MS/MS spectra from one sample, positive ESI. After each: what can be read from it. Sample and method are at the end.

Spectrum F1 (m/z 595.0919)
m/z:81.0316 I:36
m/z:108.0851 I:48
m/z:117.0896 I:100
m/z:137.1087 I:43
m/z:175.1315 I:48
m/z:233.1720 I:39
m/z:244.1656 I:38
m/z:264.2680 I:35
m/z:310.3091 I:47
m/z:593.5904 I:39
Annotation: No formula scored well. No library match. Observed at 9.4 min.

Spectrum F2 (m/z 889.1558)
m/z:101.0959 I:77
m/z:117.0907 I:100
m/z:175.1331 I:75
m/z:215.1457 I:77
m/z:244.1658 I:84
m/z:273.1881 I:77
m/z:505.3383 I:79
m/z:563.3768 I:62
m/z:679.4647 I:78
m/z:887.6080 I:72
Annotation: No formula scored well. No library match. Observed at 9.4 min.

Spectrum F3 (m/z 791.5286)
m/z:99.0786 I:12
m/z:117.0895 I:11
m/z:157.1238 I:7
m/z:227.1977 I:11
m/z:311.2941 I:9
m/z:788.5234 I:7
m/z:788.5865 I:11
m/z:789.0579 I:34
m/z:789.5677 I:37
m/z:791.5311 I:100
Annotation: No formula scored well. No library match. Observed at 9.4 min.

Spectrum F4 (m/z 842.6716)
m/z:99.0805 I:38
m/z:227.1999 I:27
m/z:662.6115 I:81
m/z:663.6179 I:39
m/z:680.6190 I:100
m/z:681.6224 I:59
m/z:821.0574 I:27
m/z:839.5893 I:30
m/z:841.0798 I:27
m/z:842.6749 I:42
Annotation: Probably HexCer 42:2;O4, C48H91NO10, as [M+H]+. Observed at 9.4 min.

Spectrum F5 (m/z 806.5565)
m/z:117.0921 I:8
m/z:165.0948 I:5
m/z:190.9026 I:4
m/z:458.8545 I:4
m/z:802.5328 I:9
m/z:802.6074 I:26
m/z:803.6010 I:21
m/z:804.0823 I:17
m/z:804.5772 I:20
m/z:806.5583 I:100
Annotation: No formula scored well. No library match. Observed at 9.4 min.

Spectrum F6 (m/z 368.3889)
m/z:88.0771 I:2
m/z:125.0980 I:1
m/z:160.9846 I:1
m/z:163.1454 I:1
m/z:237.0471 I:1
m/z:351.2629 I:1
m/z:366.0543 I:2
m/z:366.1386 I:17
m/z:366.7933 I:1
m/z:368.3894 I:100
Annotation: No formula scored well. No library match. Observed at 9.5 min.

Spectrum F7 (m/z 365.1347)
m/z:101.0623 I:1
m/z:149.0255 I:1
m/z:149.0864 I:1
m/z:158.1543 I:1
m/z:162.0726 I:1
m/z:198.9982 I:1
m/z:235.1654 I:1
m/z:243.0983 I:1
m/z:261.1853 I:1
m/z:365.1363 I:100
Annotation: Ion formula probably C20H22NaO5+. This scan alone may not settle the call. Observed at 9.5 min.

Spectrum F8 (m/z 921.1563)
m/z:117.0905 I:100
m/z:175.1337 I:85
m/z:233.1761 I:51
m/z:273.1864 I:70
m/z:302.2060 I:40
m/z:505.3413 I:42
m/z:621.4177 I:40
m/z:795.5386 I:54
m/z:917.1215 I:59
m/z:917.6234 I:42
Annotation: No formula scored well. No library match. Observed at 9.5 min.

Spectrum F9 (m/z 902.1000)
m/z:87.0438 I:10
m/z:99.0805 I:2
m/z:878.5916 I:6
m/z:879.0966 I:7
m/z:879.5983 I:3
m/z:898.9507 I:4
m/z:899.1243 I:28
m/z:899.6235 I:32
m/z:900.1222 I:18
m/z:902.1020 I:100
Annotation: By mass alone: 99.0805 C6H11O+, 87.0438 C4H7O2+. No formula scored well. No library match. Observed at 9.5 min.

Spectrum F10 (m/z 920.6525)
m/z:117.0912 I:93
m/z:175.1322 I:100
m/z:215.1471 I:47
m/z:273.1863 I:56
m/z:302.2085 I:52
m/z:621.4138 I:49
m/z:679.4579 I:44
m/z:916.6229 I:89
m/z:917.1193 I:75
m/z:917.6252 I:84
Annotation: By mass alone: 117.0912 C6H13O2+. No formula scored well. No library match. Observed at 9.5 min.

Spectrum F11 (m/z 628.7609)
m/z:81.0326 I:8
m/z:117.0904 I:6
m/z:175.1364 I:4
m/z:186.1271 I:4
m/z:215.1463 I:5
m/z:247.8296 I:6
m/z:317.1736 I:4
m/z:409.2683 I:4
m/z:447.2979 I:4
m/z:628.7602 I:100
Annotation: Reads as inorganic or metal-containing ion. This scan alone may not settle the call. Observed at 9.5 min.

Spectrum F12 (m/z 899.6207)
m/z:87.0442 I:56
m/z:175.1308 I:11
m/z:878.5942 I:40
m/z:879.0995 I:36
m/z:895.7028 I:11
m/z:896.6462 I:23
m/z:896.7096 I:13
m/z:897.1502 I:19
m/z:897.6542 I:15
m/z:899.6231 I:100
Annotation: By mass alone: 87.0442 C4H7O2+. No formula scored well. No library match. Observed at 9.5 min.

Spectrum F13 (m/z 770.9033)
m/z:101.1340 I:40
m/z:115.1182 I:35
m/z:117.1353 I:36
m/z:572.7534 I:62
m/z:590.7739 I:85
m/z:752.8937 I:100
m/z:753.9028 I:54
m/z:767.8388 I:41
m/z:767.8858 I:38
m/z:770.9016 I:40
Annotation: Losses from the precursor: H2O to 752.8937. No formula scored well. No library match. Observed at 9.6 min.

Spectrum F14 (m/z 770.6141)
m/z:99.0782 I:15
m/z:262.2538 I:100 id:C18H32N+
m/z:263.2575 I:24
m/z:572.5375 I:16 id:C38H70NO2+
m/z:573.5449 I:15 id:C35H73O5+
m/z:590.5552 I:33
m/z:591.5569 I:16
m/z:752.6046 I:50 id:C44H82NO8+ (H2O lost)
m/z:753.6086 I:21
m/z:767.5554 I:19
Annotation: Ion C44H84NO9+, likely [M+H]+ of C44H83NO9; structure open. Likely class: Sphingolipids. Observed at 9.6 min.

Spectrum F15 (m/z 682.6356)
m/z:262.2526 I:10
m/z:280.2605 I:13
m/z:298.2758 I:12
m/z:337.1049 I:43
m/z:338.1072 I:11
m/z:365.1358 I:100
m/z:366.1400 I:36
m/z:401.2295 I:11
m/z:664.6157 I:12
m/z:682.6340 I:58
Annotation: The ion is C42H84NO5+. Observed at 9.6 min.

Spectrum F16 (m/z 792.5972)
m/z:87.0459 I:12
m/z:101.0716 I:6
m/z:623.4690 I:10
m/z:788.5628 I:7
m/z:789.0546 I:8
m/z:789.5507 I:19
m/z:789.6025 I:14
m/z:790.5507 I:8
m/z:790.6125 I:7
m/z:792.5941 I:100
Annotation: Ion formula probably C44H83NNaO9+. Another ion of the same compound would help confirm this. Observed at 9.6 min.

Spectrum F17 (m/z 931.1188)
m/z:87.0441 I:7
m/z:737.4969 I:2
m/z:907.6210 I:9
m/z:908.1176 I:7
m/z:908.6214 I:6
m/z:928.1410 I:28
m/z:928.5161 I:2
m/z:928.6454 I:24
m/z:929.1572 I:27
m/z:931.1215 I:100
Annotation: By mass alone: 87.0441 C4H7O2+. No formula scored well. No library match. Observed at 9.7 min.

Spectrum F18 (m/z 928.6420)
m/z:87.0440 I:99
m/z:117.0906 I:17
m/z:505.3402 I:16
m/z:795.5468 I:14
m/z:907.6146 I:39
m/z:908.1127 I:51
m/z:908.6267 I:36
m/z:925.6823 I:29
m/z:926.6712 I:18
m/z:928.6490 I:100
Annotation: By mass alone: 87.0440 C4H7O2+. No formula scored well. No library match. Observed at 9.7 min.

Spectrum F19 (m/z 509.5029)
m/z:142.9369 I:14
m/z:227.2192 I:9
m/z:254.2483 I:84 id:C16H32NO+
m/z:255.2468 I:9
m/z:271.2763 I:23
m/z:272.2843 I:10
m/z:282.2796 I:84 id:C18H36NO+
m/z:283.2833 I:19
m/z:299.3101 I:23
m/z:509.5048 I:100 id:precursor
Annotation: [M+H]+ of C32H64N2O2; a weak lead is N-[2-(tetradecanoylamino)ethyl]hexadecanamide, CCCCCCCCCCCCCCCC(=O)NCCNC(=O)CCCCCCCCCCCCC or something close to it. This scan alone may not settle the call. Observed at 9.7 min.
Possible structures for C32H64N2O2 [M+H]+ (probability): N-[2-(tetradecanoylamino)ethyl]hexadecanamide, CCCCCCCCCCCCCCCC(=O)NCCNC(=O)CCCCCCCCCCCCC, p=60%; not listed, p=40%

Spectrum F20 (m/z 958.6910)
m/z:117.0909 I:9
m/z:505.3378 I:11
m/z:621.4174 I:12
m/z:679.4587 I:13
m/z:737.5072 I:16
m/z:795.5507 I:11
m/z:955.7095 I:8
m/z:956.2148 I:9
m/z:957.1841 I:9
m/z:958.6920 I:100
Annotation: By mass alone: 117.0909 C6H13O2+. No formula scored well. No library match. Observed at 9.7 min.

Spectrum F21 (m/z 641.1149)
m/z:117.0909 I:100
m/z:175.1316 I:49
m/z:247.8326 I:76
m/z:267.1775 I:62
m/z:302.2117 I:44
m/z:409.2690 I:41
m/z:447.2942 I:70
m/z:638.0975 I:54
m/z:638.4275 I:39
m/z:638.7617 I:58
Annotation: Ion formula probably C30H25O16+. This scan alone may not settle the call. Much of the strong signal is not assigned to this ion. Observed at 9.7 min.

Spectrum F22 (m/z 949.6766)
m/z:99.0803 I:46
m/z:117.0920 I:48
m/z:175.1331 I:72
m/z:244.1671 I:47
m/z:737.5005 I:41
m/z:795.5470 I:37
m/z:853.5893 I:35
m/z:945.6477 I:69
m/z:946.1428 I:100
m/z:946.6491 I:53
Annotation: No formula scored well. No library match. Observed at 9.7 min.

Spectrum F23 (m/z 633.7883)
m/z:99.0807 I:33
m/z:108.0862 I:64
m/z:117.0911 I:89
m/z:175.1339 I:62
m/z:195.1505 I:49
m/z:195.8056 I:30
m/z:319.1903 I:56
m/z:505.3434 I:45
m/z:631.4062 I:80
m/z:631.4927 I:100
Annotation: By mass alone: 117.0911 C6H13O2+, 99.0807 C6H11O+. No formula scored well. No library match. Observed at 9.8 min.

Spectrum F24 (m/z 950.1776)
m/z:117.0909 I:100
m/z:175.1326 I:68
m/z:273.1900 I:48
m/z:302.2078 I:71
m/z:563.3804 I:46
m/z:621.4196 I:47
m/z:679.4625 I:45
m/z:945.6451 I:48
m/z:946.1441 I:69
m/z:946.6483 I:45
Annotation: No formula scored well. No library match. Observed at 9.8 min.

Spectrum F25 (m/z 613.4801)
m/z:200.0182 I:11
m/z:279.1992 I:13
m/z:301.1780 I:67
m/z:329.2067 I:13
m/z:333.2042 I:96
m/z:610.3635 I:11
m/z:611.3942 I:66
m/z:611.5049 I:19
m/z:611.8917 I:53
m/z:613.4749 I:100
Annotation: No formula scored well. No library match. Observed at 9.8 min.

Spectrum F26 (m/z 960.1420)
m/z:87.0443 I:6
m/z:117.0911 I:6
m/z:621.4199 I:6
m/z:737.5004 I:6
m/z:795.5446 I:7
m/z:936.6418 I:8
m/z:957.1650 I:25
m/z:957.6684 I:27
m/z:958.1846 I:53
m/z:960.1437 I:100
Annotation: By mass alone: 117.0911 C6H13O2+, 87.0443 C4H7O2+. No formula scored well. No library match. Observed at 9.8 min.

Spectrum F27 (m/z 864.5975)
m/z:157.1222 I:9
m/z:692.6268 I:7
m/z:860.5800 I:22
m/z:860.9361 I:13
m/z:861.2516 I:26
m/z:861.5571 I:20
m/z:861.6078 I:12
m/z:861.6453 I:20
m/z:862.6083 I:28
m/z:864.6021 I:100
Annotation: By mass alone: 157.1222 C9H17O2+. No formula scored well. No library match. Observed at 9.9 min.

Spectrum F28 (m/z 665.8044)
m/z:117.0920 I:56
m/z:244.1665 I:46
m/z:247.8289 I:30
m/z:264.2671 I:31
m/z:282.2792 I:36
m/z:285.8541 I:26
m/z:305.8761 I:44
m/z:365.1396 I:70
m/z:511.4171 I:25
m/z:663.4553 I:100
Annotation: Reads as inorganic or metal-containing ion. This scan alone may not settle the call. Observed at 9.9 min.

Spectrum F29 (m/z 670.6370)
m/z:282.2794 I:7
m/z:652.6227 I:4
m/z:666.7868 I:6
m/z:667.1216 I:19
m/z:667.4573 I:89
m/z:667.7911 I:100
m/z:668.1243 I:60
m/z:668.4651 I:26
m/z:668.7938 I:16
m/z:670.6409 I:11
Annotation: Ion formula probably C41H84NO5+. Much of the strong signal is not assigned to this ion. Observed at 9.9 min.

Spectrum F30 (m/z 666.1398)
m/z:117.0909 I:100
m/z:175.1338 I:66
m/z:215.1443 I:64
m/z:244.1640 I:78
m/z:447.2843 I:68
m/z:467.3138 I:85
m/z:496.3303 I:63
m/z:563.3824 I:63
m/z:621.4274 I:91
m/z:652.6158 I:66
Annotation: Reads as inorganic or metal-containing ion. This scan alone may not settle the call. Observed at 9.9 min.

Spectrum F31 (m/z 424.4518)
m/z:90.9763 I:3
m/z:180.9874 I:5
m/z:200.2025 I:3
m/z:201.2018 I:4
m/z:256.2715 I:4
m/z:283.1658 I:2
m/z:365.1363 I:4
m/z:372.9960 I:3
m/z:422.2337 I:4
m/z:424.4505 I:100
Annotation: Ion formula probably C28H58NO+. This scan alone may not settle the call. Observed at 9.9 min.

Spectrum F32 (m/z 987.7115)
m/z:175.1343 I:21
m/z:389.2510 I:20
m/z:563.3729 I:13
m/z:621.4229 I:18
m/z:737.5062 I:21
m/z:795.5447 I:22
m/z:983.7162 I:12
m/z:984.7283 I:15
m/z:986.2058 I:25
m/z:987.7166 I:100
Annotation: No formula scored well. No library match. Observed at 9.9 min.

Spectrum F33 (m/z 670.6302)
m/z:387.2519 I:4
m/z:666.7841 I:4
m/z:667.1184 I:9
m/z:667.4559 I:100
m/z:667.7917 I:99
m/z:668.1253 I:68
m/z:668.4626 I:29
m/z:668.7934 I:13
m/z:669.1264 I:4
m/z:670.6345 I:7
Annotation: Ion formula probably C41H84NO5+. This scan alone may not settle the call. Much of the strong signal is not assigned to this ion. Observed at 9.9 min.

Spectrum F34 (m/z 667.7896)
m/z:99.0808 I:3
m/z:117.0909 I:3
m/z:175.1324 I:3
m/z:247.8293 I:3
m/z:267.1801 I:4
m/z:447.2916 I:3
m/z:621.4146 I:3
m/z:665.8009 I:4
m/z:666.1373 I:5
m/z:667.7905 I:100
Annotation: Reads as inorganic or metal-containing ion. This scan alone may not settle the call. Observed at 10.0 min.

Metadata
Source: Homo sapiens
Mass spectrometer: maXis
Study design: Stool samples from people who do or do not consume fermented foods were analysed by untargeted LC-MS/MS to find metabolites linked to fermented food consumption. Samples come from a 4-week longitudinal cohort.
Material: feces
Data set: Danone fermentation study
